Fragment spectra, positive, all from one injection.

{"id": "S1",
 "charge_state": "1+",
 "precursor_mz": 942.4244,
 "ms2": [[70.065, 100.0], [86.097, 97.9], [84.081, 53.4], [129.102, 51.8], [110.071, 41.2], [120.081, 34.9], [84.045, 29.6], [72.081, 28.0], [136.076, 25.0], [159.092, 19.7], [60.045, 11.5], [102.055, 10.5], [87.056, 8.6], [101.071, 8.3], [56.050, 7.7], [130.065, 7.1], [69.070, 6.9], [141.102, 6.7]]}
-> Low-mass fragments fit 159.092 C10H11N2+, 141.102 C7H13N2O+, 136.076 C8H10NO+, 130.065 C9H8N+, 129.102 C6H13N2O+, 120.081 C8H10N+, 110.071 C5H8N3+, 102.055 C4H8NO2+, 101.071 C4H9N2O+, 87.056 C3H7N2O+, 86.097 C5H12N+, 84.081 C5H10N+, 84.045 C4H6NO+, 72.081 C4H10N+, 70.065 C4H8N+, 69.070 C5H9+, 60.045 C2H6NO+, 56.050 C3H6N+. It comes off at 4.4 min.

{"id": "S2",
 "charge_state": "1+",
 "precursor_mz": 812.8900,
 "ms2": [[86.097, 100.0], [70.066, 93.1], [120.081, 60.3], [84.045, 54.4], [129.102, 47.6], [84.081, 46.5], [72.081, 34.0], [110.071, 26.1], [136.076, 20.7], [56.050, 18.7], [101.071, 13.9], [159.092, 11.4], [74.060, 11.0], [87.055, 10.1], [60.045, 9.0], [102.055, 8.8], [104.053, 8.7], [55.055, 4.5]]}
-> Low-mass fragments fit 159.092 C10H11N2+, 136.076 C8H10NO+, 129.102 C6H13N2O+, 120.081 C8H10N+, 110.071 C5H8N3+, 102.055 C4H8NO2+, 101.071 C4H9N2O+, 87.055 C3H7N2O+, 86.097 C5H12N+, 84.081 C5H10N+, 84.045 C4H6NO+, 74.060 C3H8NO+, 72.081 C4H10N+, 70.066 C4H8N+, 60.045 C2H6NO+, 56.050 C3H6N+. It comes off at 4.4 min.

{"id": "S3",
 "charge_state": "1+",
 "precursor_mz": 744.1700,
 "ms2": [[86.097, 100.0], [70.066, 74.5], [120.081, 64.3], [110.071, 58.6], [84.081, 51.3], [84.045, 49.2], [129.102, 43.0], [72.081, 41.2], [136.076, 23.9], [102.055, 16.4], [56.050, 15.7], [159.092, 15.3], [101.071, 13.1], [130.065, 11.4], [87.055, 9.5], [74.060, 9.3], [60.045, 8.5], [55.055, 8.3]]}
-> Low-mass fragments fit 159.092 C10H11N2+, 136.076 C8H10NO+, 130.065 C9H8N+, 129.102 C6H13N2O+, 120.081 C8H10N+, 110.071 C5H8N3+, 102.055 C4H8NO2+, 101.071 C4H9N2O+, 87.055 C3H7N2O+, 86.097 C5H12N+, 84.081 C5H10N+, 84.045 C4H6NO+, 74.060 C3H8NO+, 72.081 C4H10N+, 70.066 C4H8N+, 60.045 C2H6NO+, 56.050 C3H6N+, 55.055 C4H7+. It comes off at 4.6 min.

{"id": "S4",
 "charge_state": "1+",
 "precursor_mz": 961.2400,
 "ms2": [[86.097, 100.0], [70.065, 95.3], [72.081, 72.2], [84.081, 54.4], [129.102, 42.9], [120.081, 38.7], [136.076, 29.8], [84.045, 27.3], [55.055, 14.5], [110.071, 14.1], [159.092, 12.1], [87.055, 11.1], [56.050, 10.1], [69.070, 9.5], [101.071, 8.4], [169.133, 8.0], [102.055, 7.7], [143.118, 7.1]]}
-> Low-mass fragments fit 169.133 C9H17N2O+, 159.092 C10H11N2+, 143.118 C7H15N2O+, 136.076 C8H10NO+, 129.102 C6H13N2O+, 120.081 C8H10N+, 110.071 C5H8N3+, 102.055 C4H8NO2+, 101.071 C4H9N2O+, 87.055 C3H7N2O+, 86.097 C5H12N+, 84.081 C5H10N+, 84.045 C4H6NO+, 72.081 C4H10N+, 70.065 C4H8N+, 69.070 C5H9+, 56.050 C3H6N+, 55.055 C4H7+. It comes off at 4.6 min.

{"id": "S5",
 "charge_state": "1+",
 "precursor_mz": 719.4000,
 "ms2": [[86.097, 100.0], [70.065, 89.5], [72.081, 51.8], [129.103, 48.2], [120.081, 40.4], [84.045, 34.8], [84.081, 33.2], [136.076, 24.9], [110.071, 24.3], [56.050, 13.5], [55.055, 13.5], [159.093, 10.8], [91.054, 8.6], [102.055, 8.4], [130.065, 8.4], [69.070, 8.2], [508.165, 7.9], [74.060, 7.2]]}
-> Low-mass fragments fit 136.076 C8H10NO+, 130.065 C9H8N+, 129.103 C6H13N2O+, 120.081 C8H10N+, 110.071 C5H8N3+, 102.055 C4H8NO2+, 91.054 C7H7+, 86.097 C5H12N+, 84.081 C5H10N+, 84.045 C4H6NO+, 74.060 C3H8NO+, 72.081 C4H10N+, 70.065 C4H8N+, 69.070 C5H9+, 56.050 C3H6N+, 55.055 C4H7+. It comes off at 4.8 min.

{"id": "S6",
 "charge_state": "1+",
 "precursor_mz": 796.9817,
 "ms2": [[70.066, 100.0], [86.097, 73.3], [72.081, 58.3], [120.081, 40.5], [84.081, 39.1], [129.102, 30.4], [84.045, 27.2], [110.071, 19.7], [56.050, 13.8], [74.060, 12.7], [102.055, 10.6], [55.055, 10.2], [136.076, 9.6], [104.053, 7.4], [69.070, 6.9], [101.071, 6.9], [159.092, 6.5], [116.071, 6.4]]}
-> Low-mass fragments fit 159.092 C10H11N2+, 136.076 C8H10NO+, 129.102 C6H13N2O+, 120.081 C8H10N+, 116.071 C5H10NO2+, 110.071 C5H8N3+, 102.055 C4H8NO2+, 101.071 C4H9N2O+, 86.097 C5H12N+, 84.081 C5H10N+, 84.045 C4H6NO+, 74.060 C3H8NO+, 72.081 C4H10N+, 70.066 C4H8N+, 69.070 C5H9+, 56.050 C3H6N+, 55.055 C4H7+. It comes off at 4.9 min.

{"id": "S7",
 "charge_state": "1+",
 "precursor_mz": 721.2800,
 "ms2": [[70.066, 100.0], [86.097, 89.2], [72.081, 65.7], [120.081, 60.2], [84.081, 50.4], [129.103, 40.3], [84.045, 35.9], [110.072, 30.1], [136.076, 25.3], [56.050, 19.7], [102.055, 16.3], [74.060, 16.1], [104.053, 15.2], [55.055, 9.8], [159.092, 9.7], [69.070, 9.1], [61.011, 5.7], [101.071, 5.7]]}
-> Low-mass fragments fit 159.092 C10H11N2+, 136.076 C8H10NO+, 129.103 C6H13N2O+, 120.081 C8H10N+, 110.072 C5H8N3+, 102.055 C4H8NO2+, 101.071 C4H9N2O+, 86.097 C5H12N+, 84.081 C5H10N+, 84.045 C4H6NO+, 74.060 C3H8NO+, 72.081 C4H10N+, 70.066 C4H8N+, 69.070 C5H9+, 56.050 C3H6N+, 55.055 C4H7+. It comes off at 5.2 min.

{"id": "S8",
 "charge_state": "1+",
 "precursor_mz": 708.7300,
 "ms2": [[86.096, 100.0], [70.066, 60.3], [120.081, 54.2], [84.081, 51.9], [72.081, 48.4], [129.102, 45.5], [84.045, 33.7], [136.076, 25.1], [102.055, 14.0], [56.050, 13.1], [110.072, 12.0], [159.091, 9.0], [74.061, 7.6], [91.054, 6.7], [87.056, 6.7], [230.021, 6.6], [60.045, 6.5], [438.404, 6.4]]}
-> Low-mass fragments fit 159.091 C10H11N2+, 136.076 C8H10NO+, 129.102 C6H13N2O+, 120.081 C8H10N+, 110.072 C5H8N3+, 102.055 C4H8NO2+, 91.054 C7H7+, 87.056 C3H7N2O+, 86.096 C5H12N+, 84.081 C5H10N+, 84.045 C4H6NO+, 74.061 C3H8NO+, 72.081 C4H10N+, 70.066 C4H8N+, 60.045 C2H6NO+, 56.050 C3H6N+. It comes off at 5.3 min.

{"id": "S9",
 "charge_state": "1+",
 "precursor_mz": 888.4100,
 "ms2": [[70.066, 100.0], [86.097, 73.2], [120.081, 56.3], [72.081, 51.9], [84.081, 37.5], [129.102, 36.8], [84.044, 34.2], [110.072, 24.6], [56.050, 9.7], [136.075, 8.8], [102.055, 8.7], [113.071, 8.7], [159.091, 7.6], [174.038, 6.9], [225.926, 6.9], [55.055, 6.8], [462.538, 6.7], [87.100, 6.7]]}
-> Low-mass fragments fit 159.091 C10H11N2+, 129.102 C6H13N2O+, 120.081 C8H10N+, 113.071 C5H9N2O+, 110.072 C5H8N3+, 102.055 C4H8NO2+, 86.097 C5H12N+, 84.081 C5H10N+, 84.044 C4H6NO+, 72.081 C4H10N+, 70.066 C4H8N+, 56.050 C3H6N+, 55.055 C4H7+. It comes off at 6.0 min.

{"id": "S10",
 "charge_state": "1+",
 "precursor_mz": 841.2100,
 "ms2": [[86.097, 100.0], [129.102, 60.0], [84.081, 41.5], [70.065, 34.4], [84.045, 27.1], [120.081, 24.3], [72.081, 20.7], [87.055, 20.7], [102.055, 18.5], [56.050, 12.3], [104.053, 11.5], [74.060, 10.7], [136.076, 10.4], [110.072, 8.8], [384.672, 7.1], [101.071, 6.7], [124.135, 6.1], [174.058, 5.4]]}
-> Low-mass fragments fit 136.076 C8H10NO+, 129.102 C6H13N2O+, 120.081 C8H10N+, 102.055 C4H8NO2+, 101.071 C4H9N2O+, 87.055 C3H7N2O+, 86.097 C5H12N+, 84.081 C5H10N+, 84.045 C4H6NO+, 74.060 C3H8NO+, 72.081 C4H10N+, 70.065 C4H8N+, 56.050 C3H6N+. It comes off at 6.8 min.

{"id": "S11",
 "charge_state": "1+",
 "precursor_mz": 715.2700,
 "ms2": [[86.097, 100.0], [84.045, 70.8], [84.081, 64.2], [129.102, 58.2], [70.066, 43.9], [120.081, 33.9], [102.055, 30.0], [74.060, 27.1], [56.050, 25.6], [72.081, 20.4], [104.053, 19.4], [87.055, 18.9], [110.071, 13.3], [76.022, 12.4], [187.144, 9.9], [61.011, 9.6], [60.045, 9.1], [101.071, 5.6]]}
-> Tentative formulas, best first: C27H47N4O16S+ 0.10. Low-mass fragments fit 129.102 C6H13N2O+, 120.081 C8H10N+, 110.071 C5H8N3+, 102.055 C4H8NO2+, 101.071 C4H9N2O+, 87.055 C3H7N2O+, 86.097 C5H12N+, 84.081 C5H10N+, 84.045 C4H6NO+, 74.060 C3H8NO+, 72.081 C4H10N+, 70.066 C4H8N+, 60.045 C2H6NO+, 56.050 C3H6N+. It comes off at 12.0 min.

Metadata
Source: Mus musculus
Mass spectrometer: Q Exactive
Extract: methanol-water (1:1)
Material: liver
Method: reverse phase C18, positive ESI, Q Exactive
Dataset: ABX 3D Mouse Plates 1-16
Repository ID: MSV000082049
